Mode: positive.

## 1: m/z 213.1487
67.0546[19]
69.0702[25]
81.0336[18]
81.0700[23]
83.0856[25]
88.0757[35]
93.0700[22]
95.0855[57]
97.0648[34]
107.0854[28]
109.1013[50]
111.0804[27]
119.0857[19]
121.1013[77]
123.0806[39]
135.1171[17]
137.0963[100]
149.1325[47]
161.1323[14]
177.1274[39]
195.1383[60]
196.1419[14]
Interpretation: Ion C12H21O3+, likely [M+H]+ of C12H20O3; structure open. Retention 218 s.
Fragment ions: 67.0546 = C5H7+ loss of C7H14O3; 69.0702 = C5H9+ loss of C7H12O3; 81.0336 = C5H5O+ loss of C7H16O2; 81.0700 = C6H9+ loss of C6H12O3; 83.0856 = C6H11+ loss of C6H10O3; 93.0700 = C7H9+ loss of C5H12O3; 95.0855 = C7H11+ loss of C5H10O3; 97.0648 = C6H9O+ loss of C6H12O2; 107.0854 = C8H11+ loss of C4H10O3; 109.1013 = C8H13+ loss of C4H8O3; 111.0804 = C7H11O+ loss of C5H10O2; 119.0857 = C9H11+ loss of C3H10O3; 121.1013 = C9H13+ loss of C3H8O3; 123.0806 = C8H11O+ loss of C4H10O2; 135.1171 = C10H15+ loss of C2H6O3; 137.0963 = C9H13O+ loss of C3H8O2; 149.1325 = C11H17+ loss of CH2O2 + H2O; 177.1274 = C12H17O+ loss of 2 H2O; 195.1383 = C12H19O2+ loss of H2O

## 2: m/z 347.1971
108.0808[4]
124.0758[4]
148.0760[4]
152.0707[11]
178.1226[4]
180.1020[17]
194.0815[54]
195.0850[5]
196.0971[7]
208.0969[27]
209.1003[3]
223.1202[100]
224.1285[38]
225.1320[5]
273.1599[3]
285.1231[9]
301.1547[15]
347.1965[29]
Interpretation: Precursor loses C2H6O to 301.1547. Fragments with one fitting formula: 152.0707 C8H10NO2+. Tentative formulas, best first: C19H27N2O4+ (score 0.18, explains 88%). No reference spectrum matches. Retention 214 s.

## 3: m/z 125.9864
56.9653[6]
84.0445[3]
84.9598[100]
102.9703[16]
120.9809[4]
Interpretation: Likely calcium adduct ion: CaC3H4NO2+. Retention 210 s.

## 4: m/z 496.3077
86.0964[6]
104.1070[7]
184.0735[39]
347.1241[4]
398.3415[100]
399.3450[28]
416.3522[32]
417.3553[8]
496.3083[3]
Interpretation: Precursor loses SO3 to 416.3522. Fragments with one fitting formula: 104.1070 C5H14NO+, 86.0964 C5H12N+. Tentative formulas, best first: C27H46NO5S+ (score 0.11, explains 68%). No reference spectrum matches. Retention 204 s.

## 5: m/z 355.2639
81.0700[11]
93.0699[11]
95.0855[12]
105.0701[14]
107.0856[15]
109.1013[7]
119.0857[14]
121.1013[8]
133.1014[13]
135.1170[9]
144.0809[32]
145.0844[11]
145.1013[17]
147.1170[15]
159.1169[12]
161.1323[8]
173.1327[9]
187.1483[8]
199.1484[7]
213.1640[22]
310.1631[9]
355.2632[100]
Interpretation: Ion C24H35O2+, likely [M+H-2H2O]+ of C24H38O4; structure open. Class: Steroids and steroid derivatives. Retention 225 s.
Candidates for C24H38O4 [M+H-2H2O]+, with the chance of each: Apocholic acid, CC(CCC(=O)O)C1CCC2=C3CCC4CC(O)CCC4(C)C3CC(O)C21C 0.30; CC(CCC(=O)O)C1CCC2C3C(O)CC4CCC=CC4(C)C3CC(O)C12C 0.22; other 0.48
Fragment ions: 81.0700 = C6H9+; 93.0699 = C7H9+; 95.0855 = C7H11+; 105.0701 = C8H9+; 107.0856 = C8H11+; 109.1013 = C8H13+; 119.0857 = C9H11+; 121.1013 = C9H13+; 133.1014 = C10H13+; 135.1170 = C10H15+; 145.1013 = C11H13+; 147.1170 = C11H15+; 159.1169 = C12H15+ loss of C12H20O2; 161.1323 = C12H17+ loss of C12H18O2; 173.1327 = C13H17+ loss of C11H18O2; 187.1483 = C14H19+ loss of C10H16O2; 199.1484 = C15H19+ loss of C9H16O2; 213.1640 = C16H21+ loss of C8H14O2; 355.2632 = precursor

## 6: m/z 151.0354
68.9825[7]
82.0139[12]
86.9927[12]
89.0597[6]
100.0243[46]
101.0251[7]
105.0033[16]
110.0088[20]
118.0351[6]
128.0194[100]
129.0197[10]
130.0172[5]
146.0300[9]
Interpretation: Likely magnesium adduct ion: MgC5H7N2O2+. Retention 228 s.

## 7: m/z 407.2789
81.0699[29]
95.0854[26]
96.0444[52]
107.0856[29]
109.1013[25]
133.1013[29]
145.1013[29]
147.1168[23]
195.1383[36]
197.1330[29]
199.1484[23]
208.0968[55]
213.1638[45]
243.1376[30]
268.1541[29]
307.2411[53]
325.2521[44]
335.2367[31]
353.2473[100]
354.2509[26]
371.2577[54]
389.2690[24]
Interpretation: Precursor loses H2O to 389.2690, 2 H2O to 371.2577, 3 H2O to 353.2473. Fragments with one fitting formula: 147.1168 C11H15+, 145.1013 C11H13+, 133.1013 C10H13+, 109.1013 C8H13+, 107.0856 C8H11+, 96.0444 C5H6NO+, 95.0854 C7H11+, 81.0699 C6H9+. No formula scored well. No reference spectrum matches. Retention 220 s.

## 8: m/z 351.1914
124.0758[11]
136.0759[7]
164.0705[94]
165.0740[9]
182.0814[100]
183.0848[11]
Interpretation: Tentative formulas, best first: C18H27N2O5+ (score 0.68, explains 78%). Under C18H27N2O5+: main product ions: 182.0814 C9H12NO3+, 164.0705 C9H10NO2+, 136.0759 C8H10NO+, 124.0758 C7H10NO+. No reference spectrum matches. Retention 198 s.

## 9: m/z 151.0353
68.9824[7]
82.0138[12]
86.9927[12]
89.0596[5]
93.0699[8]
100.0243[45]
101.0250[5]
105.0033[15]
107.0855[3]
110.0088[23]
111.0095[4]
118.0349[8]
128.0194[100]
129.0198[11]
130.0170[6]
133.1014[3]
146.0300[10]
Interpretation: Likely magnesium adduct ion: MgC5H7N2O2+. Retention 204 s.

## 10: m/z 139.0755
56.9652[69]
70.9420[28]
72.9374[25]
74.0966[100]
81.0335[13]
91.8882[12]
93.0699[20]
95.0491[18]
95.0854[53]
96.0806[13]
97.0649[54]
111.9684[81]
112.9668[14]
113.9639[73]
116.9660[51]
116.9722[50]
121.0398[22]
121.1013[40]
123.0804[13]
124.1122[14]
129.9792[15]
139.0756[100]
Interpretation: Ion formula C8H11O2+; adduct and structure open. May be an in-source fragment. Much of the strong signal is not assigned to this ion. Retention 202 s.

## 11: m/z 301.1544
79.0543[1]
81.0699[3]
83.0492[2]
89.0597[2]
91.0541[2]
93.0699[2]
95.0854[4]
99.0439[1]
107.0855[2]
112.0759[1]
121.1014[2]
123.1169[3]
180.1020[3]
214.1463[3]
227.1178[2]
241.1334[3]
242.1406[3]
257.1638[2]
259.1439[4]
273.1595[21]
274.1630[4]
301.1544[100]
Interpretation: Ion formula probably C17H21N2O3+. Retention 232 s.
Fragment ions: 79.0543 = C6H7+; 81.0699 = C6H9+; 83.0492 = C5H7O+; 91.0541 = C7H7+; 93.0699 = C7H9+; 95.0854 = C7H11+; 99.0439 = C5H7O2+; 107.0855 = C8H11+ loss of C9H10N2O3; 112.0759 = C6H10NO+ loss of C11H11NO2; 121.1014 = C9H13+ loss of C8H8N2O3; 123.1169 = C9H15+ loss of C8H6N2O3; 180.1020 = C10H14NO2+ loss of C7H7NO; 214.1463 = C14H18N2+•; 227.1178 = C14H15N2O+ loss of C3H6O2; 241.1334 = C15H17N2O+ loss of C2H4O2; 242.1406 = C15H18N2O+•; 259.1439 = C15H19N2O2+ loss of C2H2O; 273.1595 = C16H21N2O2+ loss of CO; 301.1544 = precursor

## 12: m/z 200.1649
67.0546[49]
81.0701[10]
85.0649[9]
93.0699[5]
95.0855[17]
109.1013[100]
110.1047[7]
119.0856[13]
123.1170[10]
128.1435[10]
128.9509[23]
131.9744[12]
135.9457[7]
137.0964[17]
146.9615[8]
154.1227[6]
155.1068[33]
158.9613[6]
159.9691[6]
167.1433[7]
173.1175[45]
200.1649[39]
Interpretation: Ion formula probably C11H22NO2+. The call may need more than this one scan. Retention 229 s.
Fragment ions: 67.0546 = C5H7+ loss of C6H15NO2; 81.0701 = C6H9+ loss of C5H13NO2; 85.0649 = C5H9O+ loss of C6H13NO; 93.0699 = C7H9+ loss of C4H13NO2; 95.0855 = C7H11+ loss of C4H11NO2; 109.1013 = C8H13+ loss of C3H9NO2; 119.0856 = C9H11+ loss of C2H11NO2; 123.1170 = C9H15+ loss of C2H7NO2; 137.0964 = C9H13O+ loss of C2H9NO; 154.1227 = C9H16NO+ loss of C2H6O; 155.1068 = C9H15O2+ loss of C2H7N; 200.1649 = precursor

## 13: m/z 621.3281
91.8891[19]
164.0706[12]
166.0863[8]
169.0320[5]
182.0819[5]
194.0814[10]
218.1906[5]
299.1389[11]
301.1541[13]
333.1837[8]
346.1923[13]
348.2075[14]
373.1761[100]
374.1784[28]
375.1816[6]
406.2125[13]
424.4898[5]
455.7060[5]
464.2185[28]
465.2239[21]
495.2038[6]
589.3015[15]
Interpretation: Ion formula probably C34H45N4O7+. Retention 210 s.
Fragment ions: 164.0706 = C9H10NO2+; 166.0863 = C9H12NO2+; 182.0819 = C9H12NO3+; 194.0814 = C10H12NO3+; 218.1906 = C15H24N+; 299.1389 = C17H19N2O3+; 301.1541 = C17H21N2O3+; 346.1923 = C22H24N3O+; 348.2075 = C22H26N3O+; 373.1761 = C20H25N2O5+; 406.2125 = C24H28N3O3+; 464.2185 = C26H30N3O5+ loss of C8H15NO2; 589.3015 = C33H41N4O6+ loss of CH4O

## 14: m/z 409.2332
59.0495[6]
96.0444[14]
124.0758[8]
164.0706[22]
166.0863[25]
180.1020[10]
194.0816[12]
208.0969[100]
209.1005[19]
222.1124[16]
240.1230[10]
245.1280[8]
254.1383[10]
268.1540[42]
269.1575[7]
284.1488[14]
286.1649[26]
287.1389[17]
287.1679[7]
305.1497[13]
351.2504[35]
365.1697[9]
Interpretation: Ion formula probably C21H33N2O6+. Retention 214 s.
Fragment ions: 59.0495 = C3H7O+; 96.0444 = C5H6NO+; 124.0758 = C7H10NO+; 164.0706 = C9H10NO2+; 166.0863 = C9H12NO2+; 180.1020 = C10H14NO2+; 194.0816 = C10H12NO3+; 208.0969 = C11H14NO3+; 222.1124 = C12H16NO3+ loss of C9H17NO3; 240.1230 = C12H18NO4+ loss of C9H15NO2; 245.1280 = C14H17N2O2+ loss of C7H16O4; 254.1383 = C13H20NO4+ loss of C8H13NO2; 268.1540 = C14H22NO4+ loss of C7H11NO2; 284.1488 = C14H22NO5+ loss of C7H11NO; 286.1649 = C14H24NO5+ loss of C7H9NO; 305.1497 = C16H21N2O4+ loss of C5H12O2; 365.1697 = C18H25N2O6+ loss of C3H8

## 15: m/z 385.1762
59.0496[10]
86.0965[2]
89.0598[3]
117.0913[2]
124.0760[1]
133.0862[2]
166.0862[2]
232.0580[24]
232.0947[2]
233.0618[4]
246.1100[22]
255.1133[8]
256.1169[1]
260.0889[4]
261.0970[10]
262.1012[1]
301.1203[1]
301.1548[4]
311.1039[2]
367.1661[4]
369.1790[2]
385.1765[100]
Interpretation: Precursor loses H2O to 367.1661. Fragments with one fitting formula: 133.0862 C6H13O3+, 124.0760 C7H10NO+, 117.0913 C6H13O2+, 89.0598 C4H9O2+, 86.0965 C5H12N+, 59.0496 C3H7O+. No formula scored well. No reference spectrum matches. Retention 205 s.

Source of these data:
Organism: Homo sapiens
MS platform: Q Exactive
Study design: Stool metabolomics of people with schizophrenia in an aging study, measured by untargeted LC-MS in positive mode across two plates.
Material: stool
Clinical group: schizophrenia
Method: positive mode, Q Exactive
Title: Schizophrenia and aging study
MassIVE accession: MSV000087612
